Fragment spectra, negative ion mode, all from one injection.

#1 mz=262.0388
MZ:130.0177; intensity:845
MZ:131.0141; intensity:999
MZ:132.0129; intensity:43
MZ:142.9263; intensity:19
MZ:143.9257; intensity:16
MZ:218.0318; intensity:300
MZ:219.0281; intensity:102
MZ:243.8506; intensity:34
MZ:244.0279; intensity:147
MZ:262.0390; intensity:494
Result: Likely metal adduct ion. RT 11.9 min. Collision energy 40.

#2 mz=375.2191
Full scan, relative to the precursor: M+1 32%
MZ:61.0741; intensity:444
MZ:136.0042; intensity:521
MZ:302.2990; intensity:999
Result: Best ion formula, uncertain: C22H31O5-. RT 12.1 min. Collision energy 40.

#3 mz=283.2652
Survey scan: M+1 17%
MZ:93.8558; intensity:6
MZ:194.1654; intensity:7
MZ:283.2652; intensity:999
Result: Best ion formula, uncertain: C18H35O2-. A better scan would help confirm this. RT 12.2 min. Collision energy 40.

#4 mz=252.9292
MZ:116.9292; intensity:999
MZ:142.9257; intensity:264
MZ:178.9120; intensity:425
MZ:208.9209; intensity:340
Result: Likely inorganic or metal-containing ion. The spectrum may be mixed. RT 11.9 min. Collision energy 40.

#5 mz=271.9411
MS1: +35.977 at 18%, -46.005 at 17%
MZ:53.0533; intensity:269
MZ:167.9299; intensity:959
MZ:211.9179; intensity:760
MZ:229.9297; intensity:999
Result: Likely inorganic or metal-containing ion. RT 11.8 min. Collision energy 40.

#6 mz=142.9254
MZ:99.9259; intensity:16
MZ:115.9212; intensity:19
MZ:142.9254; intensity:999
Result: Best ion formula, uncertain: C3BrN2-. RT 11.9 min. Collision energy 40.

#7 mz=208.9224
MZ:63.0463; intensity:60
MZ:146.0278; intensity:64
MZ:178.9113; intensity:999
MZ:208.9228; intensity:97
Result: Likely inorganic or metal-containing ion. A better scan would help confirm this. The spectrum may be mixed. RT 12.2 min. Collision energy 40.

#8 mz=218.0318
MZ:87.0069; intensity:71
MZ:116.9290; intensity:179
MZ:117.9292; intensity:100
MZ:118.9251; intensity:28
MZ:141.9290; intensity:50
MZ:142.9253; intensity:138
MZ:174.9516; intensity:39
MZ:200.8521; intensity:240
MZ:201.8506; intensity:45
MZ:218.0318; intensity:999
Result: Likely inorganic or metal-containing ion. RT 12.2 min. Collision energy 40.

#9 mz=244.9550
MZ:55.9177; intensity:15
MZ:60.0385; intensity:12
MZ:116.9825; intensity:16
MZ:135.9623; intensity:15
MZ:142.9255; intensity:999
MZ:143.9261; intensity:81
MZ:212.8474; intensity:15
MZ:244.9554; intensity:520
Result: Likely inorganic or metal-containing ion. RT 11.8 min. Collision energy 40.

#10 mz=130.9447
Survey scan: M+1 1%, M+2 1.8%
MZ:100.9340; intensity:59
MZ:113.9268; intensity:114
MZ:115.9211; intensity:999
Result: Likely inorganic or metal-containing ion. RT 11.8 min. Collision energy 40.

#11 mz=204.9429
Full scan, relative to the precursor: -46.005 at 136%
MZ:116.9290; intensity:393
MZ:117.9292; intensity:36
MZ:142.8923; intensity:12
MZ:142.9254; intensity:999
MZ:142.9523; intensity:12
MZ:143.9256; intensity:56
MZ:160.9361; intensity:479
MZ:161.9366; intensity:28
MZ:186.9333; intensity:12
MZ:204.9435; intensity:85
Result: Likely inorganic or metal-containing ion. RT 11.9 min. Collision energy 40.

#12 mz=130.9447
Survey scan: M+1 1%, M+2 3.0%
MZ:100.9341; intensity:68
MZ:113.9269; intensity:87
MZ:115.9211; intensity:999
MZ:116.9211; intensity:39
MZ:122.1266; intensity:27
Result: Likely inorganic or metal-containing ion. RT 12.1 min. Collision energy 40.

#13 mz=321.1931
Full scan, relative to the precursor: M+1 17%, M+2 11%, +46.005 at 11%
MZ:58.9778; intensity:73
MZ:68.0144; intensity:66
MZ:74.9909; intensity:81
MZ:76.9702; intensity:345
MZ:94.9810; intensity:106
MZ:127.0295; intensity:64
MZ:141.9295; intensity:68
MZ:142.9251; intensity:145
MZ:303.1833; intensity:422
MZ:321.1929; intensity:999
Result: Losses from the precursor: H2O to 303.1833. RT 11.8 min. Collision energy 40.

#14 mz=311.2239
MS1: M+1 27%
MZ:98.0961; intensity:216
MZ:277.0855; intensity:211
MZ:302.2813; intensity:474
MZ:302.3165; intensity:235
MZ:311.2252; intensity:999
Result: Best ion formula, uncertain: C18H31O4-. RT 12.1 min. Collision energy 40.

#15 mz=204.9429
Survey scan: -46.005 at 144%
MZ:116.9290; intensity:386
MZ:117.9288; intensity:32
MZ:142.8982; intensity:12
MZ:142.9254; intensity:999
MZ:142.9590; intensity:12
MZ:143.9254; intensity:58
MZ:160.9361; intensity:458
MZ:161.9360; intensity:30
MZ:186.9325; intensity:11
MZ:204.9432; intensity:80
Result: Likely inorganic or metal-containing ion. RT 11.7 min. Collision energy 40.

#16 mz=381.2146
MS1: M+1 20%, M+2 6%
MZ:59.0140; intensity:999; id:C2H3O2-
MZ:63.0951; intensity:34
MZ:105.0805; intensity:34
MZ:115.8627; intensity:33
MZ:302.2738; intensity:56
MZ:303.1833; intensity:63; id:C15H27O6-
MZ:321.1943; intensity:124
Result: Best ion formula, uncertain: C17H33O9-. A better scan would help confirm this. RT 11.9 min. Collision energy 40.

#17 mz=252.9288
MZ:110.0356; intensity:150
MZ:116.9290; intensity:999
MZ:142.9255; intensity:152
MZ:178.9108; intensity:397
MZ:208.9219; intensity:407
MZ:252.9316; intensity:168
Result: Likely inorganic or metal-containing ion. RT 12.1 min. Collision energy 40.

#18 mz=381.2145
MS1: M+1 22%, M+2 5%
MZ:59.0141; intensity:999; id:C2H3O2-
MZ:102.0209; intensity:26
MZ:303.1802; intensity:38
MZ:321.1924; intensity:129; id:C15H29O7-
Result: Best ion formula, uncertain: C17H33O9-. A better scan would help confirm this. RT 12.1 min. Collision energy 40.

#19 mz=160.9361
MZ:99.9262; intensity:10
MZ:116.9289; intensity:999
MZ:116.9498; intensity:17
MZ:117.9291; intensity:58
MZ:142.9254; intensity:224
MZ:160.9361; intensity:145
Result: Likely inorganic or metal-containing ion. RT 11.9 min. Collision energy 40.

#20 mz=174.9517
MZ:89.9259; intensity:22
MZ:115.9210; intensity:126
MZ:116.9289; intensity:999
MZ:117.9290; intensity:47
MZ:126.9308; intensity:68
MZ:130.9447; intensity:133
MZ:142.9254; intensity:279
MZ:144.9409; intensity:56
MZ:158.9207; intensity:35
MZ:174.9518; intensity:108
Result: Likely inorganic or metal-containing ion. RT 11.9 min. Collision energy 40.

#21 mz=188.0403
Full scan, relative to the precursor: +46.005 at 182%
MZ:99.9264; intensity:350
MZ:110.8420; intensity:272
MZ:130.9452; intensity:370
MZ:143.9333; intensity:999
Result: Likely inorganic or metal-containing ion. RT 12.0 min. Collision energy 40.

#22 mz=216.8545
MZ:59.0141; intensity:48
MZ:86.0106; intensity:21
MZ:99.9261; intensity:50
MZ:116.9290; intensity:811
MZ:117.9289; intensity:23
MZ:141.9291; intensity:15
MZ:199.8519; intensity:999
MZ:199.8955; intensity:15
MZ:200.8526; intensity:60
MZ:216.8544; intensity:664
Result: Likely inorganic or metal-containing ion. RT 11.8 min. Collision energy 40.

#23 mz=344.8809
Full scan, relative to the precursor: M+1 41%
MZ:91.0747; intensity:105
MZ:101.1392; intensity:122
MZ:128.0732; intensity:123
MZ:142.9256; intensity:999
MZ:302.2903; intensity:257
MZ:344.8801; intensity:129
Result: Likely inorganic or metal-containing ion. A better scan would help confirm this. RT 11.8 min. Collision energy 40.

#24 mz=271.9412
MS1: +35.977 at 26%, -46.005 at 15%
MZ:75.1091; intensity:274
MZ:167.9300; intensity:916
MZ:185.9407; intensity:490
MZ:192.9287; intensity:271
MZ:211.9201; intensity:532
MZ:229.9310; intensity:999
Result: Likely inorganic or metal-containing ion. RT 12.1 min. Collision energy 40.

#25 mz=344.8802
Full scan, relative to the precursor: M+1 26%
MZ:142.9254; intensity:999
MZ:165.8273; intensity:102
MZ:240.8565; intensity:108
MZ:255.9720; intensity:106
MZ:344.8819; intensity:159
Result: Likely inorganic or metal-containing ion. RT 12.0 min. Collision energy 40.

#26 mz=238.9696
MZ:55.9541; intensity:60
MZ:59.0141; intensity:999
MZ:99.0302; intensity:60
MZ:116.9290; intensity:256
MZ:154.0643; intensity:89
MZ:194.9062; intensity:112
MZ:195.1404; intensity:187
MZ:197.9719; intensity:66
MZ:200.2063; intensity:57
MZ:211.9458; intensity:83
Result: Ranked ion formulas (unconfirmed): C6H7O6S2- (score 0.29, explains 32%). The spectrum may be mixed. RT 11.9 min. Collision energy 40.

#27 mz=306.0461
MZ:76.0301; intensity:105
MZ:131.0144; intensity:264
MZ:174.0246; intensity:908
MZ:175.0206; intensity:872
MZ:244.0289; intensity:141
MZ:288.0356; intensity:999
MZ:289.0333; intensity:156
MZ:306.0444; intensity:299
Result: Losses from the precursor: H2O to 288.0356. Ranked ion formulas (unconfirmed): C14H10ClFN3O2- (score 0.44, explains 84%). RT 11.9 min. Collision energy 40.

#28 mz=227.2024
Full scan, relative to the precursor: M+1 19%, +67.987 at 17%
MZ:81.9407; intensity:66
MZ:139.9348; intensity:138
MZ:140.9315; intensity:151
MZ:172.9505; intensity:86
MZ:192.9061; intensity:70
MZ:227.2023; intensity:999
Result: The ion is C14H27O2-. RT 12.1 min. Collision energy 40.

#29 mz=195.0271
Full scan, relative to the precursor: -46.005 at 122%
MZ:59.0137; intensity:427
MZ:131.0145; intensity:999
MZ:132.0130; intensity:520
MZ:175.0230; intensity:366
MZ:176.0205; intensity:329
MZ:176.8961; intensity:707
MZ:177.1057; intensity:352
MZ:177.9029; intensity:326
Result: Likely inorganic or metal-containing ion. A better scan would help confirm this. RT 12.2 min. Collision energy 40.

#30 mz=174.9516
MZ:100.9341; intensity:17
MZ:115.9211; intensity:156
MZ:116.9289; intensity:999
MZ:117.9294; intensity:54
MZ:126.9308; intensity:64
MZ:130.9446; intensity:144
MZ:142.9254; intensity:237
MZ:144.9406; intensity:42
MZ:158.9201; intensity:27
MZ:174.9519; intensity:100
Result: Likely inorganic or metal-containing ion. RT 12.0 min. Collision energy 40.

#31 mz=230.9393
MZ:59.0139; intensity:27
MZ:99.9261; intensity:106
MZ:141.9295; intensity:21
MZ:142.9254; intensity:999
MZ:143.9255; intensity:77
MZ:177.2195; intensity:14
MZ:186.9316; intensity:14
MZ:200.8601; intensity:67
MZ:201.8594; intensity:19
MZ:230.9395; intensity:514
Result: Likely inorganic or metal-containing ion. RT 12.0 min. Collision energy 40.

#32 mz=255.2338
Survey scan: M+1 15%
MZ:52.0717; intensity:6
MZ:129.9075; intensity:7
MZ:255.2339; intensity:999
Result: The ion is C16H31O2-. A better scan would help confirm this. RT 11.9 min. Collision energy 40.

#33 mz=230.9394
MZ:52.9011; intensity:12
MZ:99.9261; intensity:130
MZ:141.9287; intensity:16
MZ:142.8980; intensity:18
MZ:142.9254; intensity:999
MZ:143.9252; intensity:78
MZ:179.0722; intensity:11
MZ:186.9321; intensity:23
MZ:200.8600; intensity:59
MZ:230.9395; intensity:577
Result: Likely inorganic or metal-containing ion. RT 11.8 min. Collision energy 40.

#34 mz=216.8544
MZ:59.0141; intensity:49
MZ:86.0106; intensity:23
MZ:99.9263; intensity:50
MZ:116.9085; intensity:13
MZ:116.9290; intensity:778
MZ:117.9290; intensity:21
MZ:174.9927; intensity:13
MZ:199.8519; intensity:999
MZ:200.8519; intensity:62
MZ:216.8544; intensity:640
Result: Likely inorganic or metal-containing ion. RT 12.1 min. Collision energy 40.

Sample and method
Sample origin: Mus musculus
Instrument: Thermo Q Exactive HF hybrid Orbitrap
This injection: genotype: Shank3b knockout; material: anterior cingulate cortex; chromatography: Reversed phase; Thermo Hypersil GOLD aQ (100 x 2.1mm,1.9um); treatment: KO; sample source: Anterior Cingulate Cortex
Study: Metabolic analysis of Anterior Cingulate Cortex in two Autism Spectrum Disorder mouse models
